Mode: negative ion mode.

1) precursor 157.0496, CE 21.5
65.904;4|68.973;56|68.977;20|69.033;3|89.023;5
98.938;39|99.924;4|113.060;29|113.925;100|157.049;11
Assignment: Reads as inorganic or metal-containing ion. A better scan would help confirm this. The spectrum may be mixed. Elutes at 27.1 min.

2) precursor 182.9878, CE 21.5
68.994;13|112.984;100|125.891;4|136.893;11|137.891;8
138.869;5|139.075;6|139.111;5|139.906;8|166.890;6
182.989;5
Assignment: Reads as inorganic or metal-containing ion. The spectrum may be mixed. Elutes at 27.1 min.

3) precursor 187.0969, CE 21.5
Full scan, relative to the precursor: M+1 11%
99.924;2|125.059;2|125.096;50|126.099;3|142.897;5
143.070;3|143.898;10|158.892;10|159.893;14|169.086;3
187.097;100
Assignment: Reads as inorganic or metal-containing ion. A better scan would help confirm this. Elutes at 27.2 min.

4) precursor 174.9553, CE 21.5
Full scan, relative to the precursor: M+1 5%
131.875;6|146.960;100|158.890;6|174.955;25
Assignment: Reads as inorganic or metal-containing ion. Elutes at 27.2 min.

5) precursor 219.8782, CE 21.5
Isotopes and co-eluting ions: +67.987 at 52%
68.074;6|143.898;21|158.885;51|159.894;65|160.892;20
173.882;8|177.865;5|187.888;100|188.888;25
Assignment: Reads as inorganic or metal-containing ion. Elutes at 27.2 min.

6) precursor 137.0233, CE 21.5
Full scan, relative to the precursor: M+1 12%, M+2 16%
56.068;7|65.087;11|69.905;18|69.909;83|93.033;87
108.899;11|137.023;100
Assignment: Reads as inorganic or metal-containing ion. A better scan would help confirm this. Elutes at 27.2 min.

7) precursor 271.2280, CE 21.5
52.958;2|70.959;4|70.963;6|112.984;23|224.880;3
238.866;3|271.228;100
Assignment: Tentative composition C16H31O3-. The spectrum may be mixed. Elutes at 27.2 min.

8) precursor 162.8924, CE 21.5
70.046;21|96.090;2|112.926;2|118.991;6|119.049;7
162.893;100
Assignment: Reads as inorganic or metal-containing ion. A better scan would help confirm this. The spectrum may be mixed. Elutes at 27.2 min.

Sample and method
Sample origin: Solanum lycopersicum
Acquired on: Thermo Q Exactive Plus Orbitrap
Preparation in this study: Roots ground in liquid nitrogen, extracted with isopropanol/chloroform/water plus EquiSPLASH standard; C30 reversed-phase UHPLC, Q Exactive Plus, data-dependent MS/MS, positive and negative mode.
Run details: material: roots; treatment: control (no waterlogging); extract: isopropanol/chloroform/methanol lipid extraction; method: C30 reversed phase, negative mode; strain: Moneymaker
Dataset: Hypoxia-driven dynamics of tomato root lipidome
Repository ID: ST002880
